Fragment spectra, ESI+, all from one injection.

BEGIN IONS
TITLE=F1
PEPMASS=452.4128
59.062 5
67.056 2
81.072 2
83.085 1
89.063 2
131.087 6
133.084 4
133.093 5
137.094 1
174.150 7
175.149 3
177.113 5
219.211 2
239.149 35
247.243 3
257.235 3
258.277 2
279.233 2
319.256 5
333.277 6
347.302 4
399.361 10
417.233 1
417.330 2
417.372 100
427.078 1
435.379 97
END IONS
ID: By mass alone: 174.150 C9H20NO2+, 131.087 C10H11+. Formula: undetermined. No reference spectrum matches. Observed at 245 s.

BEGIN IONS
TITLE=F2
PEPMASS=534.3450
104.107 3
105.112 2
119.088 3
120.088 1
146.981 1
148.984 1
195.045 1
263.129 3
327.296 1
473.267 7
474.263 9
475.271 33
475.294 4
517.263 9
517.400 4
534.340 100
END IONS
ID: Neutral losses: C3H9N to 475.271. By mass alone: 104.107 C5H14NO+. Formula: undetermined. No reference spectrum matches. Observed at 125 s.

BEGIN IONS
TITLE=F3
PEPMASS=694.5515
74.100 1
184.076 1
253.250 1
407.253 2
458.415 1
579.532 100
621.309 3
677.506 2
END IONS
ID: Likely inorganic or metal-containing ion. (p = 0.80). Observed at 299 s.

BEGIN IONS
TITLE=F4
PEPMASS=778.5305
146.982 1 C2H5NaO4P+
184.073 2
573.484 3
595.471 12
703.557 1
719.464 10 C39H69NaO8P+ (C3H9N lost)
778.537 100 precursor
END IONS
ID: Best ion formula, uncertain: C42H78NNaO8P+. Likely class: Glycerophospholipids. (p = 0.51). Observed at 358 s.

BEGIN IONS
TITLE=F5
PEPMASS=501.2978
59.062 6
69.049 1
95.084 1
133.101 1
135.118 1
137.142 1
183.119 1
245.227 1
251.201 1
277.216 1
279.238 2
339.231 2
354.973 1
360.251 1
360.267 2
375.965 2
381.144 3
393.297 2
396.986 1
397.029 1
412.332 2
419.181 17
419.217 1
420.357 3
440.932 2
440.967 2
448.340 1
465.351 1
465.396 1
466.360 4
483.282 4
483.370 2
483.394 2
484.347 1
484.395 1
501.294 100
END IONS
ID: By mass alone: 135.118 C10H15+, 133.101 C10H13+. Formula: undetermined. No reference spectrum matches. Observed at 63 s.

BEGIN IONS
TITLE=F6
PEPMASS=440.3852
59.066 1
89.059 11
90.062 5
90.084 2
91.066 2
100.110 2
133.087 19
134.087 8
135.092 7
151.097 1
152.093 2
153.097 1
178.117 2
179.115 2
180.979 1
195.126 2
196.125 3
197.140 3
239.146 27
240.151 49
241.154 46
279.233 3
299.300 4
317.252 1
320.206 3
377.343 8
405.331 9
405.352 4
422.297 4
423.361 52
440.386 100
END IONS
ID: Neutral losses: NH3 to 423.361. By mass alone: 135.092 C8H11N2+, 133.087 C6H13O3+, 89.059 C4H9O2+. Formula: undetermined. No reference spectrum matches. Observed at 132 s.

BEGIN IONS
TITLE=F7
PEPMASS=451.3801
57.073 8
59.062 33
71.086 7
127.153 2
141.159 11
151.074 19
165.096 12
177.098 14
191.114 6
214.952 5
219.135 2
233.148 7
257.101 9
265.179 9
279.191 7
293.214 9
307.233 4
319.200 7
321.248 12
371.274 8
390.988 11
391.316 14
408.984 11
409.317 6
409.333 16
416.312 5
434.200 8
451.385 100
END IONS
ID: Neutral losses: C3H6 to 409.333. By mass alone: 71.086 C5H11+. Formula: undetermined. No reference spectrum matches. Observed at 340 s.

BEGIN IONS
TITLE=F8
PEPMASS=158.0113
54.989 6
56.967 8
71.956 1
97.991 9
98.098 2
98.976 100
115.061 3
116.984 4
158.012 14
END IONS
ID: Likely inorganic or metal-containing ion. (p = 0.80). Observed at 322 s.

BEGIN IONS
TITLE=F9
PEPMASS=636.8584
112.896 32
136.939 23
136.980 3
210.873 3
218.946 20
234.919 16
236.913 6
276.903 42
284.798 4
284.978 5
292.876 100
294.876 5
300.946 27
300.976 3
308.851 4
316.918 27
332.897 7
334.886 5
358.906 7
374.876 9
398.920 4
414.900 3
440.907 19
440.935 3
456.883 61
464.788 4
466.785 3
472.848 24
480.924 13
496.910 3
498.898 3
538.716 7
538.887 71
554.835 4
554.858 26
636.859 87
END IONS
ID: Likely inorganic or metal-containing ion. (p = 0.80). Observed at 26 s.

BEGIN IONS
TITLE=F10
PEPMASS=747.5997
125.000 1
184.073 31 C5H15NO4P+
195.034 2
196.034 2
447.328 1
465.346 1
683.471 1
689.557 20 C38H78N2O6P+ (C3H6O lost)
711.576 1
724.527 1
729.594 6 C41H82N2O6P+ (H2O lost)
742.554 2
747.602 100 precursor
END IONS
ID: Likely the lipid SM 36:1;O3 (C41H83N2O7P, [M+H]+). A better scan would help confirm this. (p = 0.78). Observed at 343 s.

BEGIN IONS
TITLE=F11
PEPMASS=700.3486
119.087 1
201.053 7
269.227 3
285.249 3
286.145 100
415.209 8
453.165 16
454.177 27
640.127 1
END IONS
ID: Formula: undetermined. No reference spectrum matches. Observed at 42 s.

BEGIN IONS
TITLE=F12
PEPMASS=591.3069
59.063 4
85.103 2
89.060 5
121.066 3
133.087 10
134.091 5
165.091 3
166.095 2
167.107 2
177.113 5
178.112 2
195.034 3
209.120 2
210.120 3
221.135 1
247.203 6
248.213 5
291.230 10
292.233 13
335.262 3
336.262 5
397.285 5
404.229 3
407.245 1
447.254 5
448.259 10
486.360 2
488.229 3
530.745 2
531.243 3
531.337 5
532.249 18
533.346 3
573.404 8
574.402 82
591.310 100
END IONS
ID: By mass alone: 133.087 C6H13O3+, 89.060 C4H9O2+. Formula: undetermined. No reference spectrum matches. Observed at 83 s.

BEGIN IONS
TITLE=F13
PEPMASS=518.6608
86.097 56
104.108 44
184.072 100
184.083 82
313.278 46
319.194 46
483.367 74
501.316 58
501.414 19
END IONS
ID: By mass alone: 104.108 C5H14NO+, 86.097 C5H12N+. Formula: undetermined. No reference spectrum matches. Observed at 84 s.

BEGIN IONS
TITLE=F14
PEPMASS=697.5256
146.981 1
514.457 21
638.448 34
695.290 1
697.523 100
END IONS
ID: Best ion formula, uncertain: C37H75N2NaO6P+. Another ion of the same compound would help confirm this. Observed at 315 s.

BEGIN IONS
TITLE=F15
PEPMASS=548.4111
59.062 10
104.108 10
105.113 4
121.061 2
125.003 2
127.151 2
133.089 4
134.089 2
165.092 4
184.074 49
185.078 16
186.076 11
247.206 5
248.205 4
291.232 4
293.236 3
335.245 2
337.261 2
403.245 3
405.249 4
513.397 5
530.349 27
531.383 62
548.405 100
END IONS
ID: By mass alone: 165.092 C10H13O2+, 104.108 C5H14NO+, 59.062 C2H7N2+. Formula: undetermined. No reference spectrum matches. Observed at 96 s.

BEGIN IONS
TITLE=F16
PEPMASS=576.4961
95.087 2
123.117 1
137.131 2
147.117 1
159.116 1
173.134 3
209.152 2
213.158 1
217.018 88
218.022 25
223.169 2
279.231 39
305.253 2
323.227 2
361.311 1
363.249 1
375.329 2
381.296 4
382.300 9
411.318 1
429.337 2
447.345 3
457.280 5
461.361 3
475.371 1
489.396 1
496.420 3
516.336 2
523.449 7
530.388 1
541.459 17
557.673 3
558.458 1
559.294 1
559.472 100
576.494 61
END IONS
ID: Neutral losses: NH3 to 559.472, H2O + NH3 to 541.459. Formula: undetermined. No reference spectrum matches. Observed at 236 s.

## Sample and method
Source: Homo sapiens
Material: fasted plasma
Method: positive mode QTOF
Clinical group: bipolar disorder (type I)
Dataset: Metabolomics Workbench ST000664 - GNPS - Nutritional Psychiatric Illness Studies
